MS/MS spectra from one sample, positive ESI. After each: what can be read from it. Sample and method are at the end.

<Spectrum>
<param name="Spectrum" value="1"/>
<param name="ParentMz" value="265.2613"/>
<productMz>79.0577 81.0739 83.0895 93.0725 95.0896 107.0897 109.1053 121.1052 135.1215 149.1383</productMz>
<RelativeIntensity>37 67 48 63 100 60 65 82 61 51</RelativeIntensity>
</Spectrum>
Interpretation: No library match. No formula scored well. Elutes at 7.2 min.

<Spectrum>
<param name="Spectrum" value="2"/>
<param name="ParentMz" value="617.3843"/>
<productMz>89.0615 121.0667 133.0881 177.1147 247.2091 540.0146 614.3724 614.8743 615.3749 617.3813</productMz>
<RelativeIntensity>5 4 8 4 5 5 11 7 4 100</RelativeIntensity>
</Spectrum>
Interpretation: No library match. No formula scored well. Small ions: 89.0615 C4H9O2+. Possible markers: 89.0615 (polyethylene glycol unit). Elutes at 7.0 min.

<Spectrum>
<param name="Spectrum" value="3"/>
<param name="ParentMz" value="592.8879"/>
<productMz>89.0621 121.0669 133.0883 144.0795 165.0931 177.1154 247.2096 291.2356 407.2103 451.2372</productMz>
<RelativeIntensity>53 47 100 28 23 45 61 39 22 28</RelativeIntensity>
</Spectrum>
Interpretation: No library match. No formula scored well. Elutes at 7.0 min.

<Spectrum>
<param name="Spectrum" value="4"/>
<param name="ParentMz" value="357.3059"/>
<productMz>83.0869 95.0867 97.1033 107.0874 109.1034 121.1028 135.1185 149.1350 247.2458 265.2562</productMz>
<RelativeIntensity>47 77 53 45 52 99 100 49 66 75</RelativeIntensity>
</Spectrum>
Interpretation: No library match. No formula scored well. Small ions: 135.1185 C10H15+, 121.1028 C9H13+, 95.0867 C7H11+, 83.0869 C6H11+. Elutes at 8.1 min.

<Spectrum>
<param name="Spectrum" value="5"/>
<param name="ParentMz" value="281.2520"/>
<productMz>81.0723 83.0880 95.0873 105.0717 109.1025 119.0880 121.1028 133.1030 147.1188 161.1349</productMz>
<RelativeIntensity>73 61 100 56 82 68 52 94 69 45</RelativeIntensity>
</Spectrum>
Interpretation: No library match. No formula scored well. Small ions: 121.1028 C9H13+, 95.0873 C7H11+. Elutes at 8.1 min.

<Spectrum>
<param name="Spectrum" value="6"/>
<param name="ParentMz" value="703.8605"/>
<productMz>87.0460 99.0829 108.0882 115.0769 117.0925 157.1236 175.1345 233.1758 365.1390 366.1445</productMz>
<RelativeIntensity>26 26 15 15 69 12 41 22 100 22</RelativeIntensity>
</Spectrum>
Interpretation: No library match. No formula scored well. Small ions: 117.0925 C6H13O2+, 115.0769 C6H11O2+. Elutes at 9.2 min.

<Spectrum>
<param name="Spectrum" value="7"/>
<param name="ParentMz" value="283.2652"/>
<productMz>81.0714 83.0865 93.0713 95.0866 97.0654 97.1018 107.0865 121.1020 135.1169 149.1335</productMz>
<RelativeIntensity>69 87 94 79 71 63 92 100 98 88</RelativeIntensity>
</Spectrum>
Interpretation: Ion formula probably C18H35O2+. A better scan would help confirm this. Estimated probability 0.86. Elutes at 7.1 min.
Peak formulas, by exact mass: 149.1335 C11H17+; 135.1169 C10H15+; 121.1020 C9H13+; 107.0865 C8H11+; 97.1018 C7H13+; 97.0654 C6H9O+; 95.0866 C7H11+; 93.0713 C7H9+; 83.0865 C6H11+; 81.0714 C6H9+

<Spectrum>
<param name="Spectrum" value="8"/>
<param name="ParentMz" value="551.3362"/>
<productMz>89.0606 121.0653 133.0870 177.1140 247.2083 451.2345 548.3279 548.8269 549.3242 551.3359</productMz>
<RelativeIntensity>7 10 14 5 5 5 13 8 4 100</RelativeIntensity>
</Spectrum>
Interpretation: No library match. No formula scored well. Small ions: 89.0606 C4H9O2+. Possible markers: 89.0606 (polyethylene glycol unit). Elutes at 7.1 min.

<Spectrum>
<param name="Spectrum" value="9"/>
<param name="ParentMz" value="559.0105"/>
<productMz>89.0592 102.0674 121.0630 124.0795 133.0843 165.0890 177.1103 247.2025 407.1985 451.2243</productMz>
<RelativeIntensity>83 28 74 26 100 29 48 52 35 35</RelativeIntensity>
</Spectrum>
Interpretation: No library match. No formula scored well. Small ions: 89.0592 C4H9O2+. Possible markers: 89.0592 (polyethylene glycol unit). Elutes at 6.9 min.

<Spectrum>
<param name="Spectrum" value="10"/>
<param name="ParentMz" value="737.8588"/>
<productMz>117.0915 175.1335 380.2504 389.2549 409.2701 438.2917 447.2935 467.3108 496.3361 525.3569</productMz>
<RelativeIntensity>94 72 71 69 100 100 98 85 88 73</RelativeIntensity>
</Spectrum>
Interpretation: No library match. No formula scored well. Elutes at 10.0 min.

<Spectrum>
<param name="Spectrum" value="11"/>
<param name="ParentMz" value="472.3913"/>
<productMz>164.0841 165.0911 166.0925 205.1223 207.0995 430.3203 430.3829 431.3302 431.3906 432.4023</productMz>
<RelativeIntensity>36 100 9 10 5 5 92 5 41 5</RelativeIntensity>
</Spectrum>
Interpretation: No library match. Formula candidates: C27H55NO3P+ (81% of fragment height). Losses from the precursor: C2H2O to 430.3829. Elutes at 11.0 min.

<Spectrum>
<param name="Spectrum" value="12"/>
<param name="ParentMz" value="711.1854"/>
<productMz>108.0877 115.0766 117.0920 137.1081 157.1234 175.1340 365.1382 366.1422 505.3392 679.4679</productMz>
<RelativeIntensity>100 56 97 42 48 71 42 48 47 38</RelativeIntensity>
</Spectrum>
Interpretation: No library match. No formula scored well. Small ions: 137.1081 C8H13N2+. Elutes at 9.6 min.

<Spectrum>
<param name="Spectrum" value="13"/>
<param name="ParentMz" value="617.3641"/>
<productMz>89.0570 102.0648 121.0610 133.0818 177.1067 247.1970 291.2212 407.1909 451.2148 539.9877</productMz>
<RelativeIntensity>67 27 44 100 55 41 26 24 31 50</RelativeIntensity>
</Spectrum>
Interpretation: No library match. No formula scored well. Small ions: 102.0648 C3H8N3O+. Elutes at 6.9 min.

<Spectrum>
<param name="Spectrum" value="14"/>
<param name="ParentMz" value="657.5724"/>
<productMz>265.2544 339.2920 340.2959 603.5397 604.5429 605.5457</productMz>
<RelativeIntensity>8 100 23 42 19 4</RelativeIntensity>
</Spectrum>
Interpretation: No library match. Formula candidates: C39H77O7+ (94% of fragment height). Losses from the precursor: 3 H2O to 603.5397. Elutes at 9.7 min.

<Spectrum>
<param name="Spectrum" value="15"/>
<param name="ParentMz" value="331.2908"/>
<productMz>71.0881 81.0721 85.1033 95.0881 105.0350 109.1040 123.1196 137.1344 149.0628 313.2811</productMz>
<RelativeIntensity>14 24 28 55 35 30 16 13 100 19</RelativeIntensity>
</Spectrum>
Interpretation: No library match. No formula scored well. Losses from the precursor: H2O to 313.2811. Elutes at 8.0 min.

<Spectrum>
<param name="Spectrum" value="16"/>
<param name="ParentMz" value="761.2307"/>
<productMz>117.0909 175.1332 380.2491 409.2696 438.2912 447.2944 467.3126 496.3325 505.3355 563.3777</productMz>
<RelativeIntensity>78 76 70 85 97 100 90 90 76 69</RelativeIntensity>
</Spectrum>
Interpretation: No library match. No formula scored well. Elutes at 10.8 min.

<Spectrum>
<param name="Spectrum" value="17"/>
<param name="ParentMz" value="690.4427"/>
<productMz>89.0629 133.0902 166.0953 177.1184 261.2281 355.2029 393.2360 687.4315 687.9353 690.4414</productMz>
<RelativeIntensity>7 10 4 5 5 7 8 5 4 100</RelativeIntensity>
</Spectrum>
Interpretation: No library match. No formula scored well. Elutes at 7.2 min.

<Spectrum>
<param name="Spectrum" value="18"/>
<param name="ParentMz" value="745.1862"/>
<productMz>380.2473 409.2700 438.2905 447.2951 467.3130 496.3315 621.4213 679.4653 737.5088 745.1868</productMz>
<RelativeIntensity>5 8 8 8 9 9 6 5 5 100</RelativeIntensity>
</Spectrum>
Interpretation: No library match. No formula scored well. Elutes at 9.9 min.

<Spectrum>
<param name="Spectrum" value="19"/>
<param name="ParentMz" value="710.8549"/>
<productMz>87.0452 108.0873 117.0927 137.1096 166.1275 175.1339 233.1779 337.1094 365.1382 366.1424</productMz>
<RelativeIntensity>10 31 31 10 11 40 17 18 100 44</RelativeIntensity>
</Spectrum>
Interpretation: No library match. No formula scored well. Small ions: 117.0927 C6H13O2+, 87.0452 C4H7O2+. Elutes at 8.8 min.

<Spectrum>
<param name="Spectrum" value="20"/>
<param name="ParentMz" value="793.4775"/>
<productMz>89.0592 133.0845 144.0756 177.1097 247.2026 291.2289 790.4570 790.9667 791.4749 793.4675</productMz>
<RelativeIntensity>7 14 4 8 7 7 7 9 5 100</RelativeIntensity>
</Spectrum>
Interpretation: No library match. No formula scored well. Small ions: 144.0756 C5H10N3O2+, 89.0592 C4H9O2+. Possible markers: 89.0592 (polyethylene glycol unit). Elutes at 6.9 min.

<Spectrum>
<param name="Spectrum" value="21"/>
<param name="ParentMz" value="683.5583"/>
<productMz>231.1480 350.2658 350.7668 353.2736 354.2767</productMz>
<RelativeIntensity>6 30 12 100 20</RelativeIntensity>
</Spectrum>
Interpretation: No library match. Formula candidates: C39H75N2O7+ (86% of fragment height). Elutes at 8.0 min.

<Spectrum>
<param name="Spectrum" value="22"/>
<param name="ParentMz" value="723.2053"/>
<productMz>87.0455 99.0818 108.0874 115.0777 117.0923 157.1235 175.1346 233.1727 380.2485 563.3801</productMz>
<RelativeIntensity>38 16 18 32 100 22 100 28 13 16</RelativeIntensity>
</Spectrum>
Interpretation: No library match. No formula scored well. Small ions: 99.0818 C6H11O+, 87.0455 C4H7O2+. Elutes at 9.9 min.

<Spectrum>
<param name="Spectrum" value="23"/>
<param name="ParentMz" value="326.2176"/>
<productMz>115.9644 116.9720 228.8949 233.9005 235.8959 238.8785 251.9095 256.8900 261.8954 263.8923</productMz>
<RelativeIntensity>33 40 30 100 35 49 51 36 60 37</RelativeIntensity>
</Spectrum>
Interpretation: Ion formula probably C14H32NO7+. The call may need more than this one scan. Some main peaks are unassigned, so the spectrum may be mixed. Elutes at 10.9 min.

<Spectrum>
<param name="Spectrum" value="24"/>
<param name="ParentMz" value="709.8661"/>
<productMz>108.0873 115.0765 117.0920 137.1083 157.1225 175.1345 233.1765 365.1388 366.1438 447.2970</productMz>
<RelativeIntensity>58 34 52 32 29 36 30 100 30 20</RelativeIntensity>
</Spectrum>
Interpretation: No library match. No formula scored well. Small ions: 137.1083 C8H13N2+. Elutes at 9.5 min.

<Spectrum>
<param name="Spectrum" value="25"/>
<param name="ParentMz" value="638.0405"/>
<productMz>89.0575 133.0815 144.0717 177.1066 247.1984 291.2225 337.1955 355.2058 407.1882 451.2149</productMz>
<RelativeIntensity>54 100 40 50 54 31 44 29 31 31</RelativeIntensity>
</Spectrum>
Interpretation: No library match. No formula scored well. Elutes at 6.9 min.

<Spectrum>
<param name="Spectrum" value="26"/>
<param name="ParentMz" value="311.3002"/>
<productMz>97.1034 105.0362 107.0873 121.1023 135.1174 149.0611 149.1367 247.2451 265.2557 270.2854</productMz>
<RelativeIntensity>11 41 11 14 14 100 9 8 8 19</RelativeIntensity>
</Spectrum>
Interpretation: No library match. No formula scored well. Small ions: 107.0873 C8H11+. Elutes at 8.4 min.

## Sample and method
Organism: Homo sapiens
Acquired on: maXis
Study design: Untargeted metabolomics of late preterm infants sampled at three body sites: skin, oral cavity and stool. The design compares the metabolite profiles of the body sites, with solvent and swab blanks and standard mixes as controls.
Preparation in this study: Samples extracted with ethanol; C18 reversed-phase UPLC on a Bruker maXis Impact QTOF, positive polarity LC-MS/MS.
Clinical group: healthy late preterm infant
Material: feces
Method: C18 RP-UPLC maXis Impact positive mode
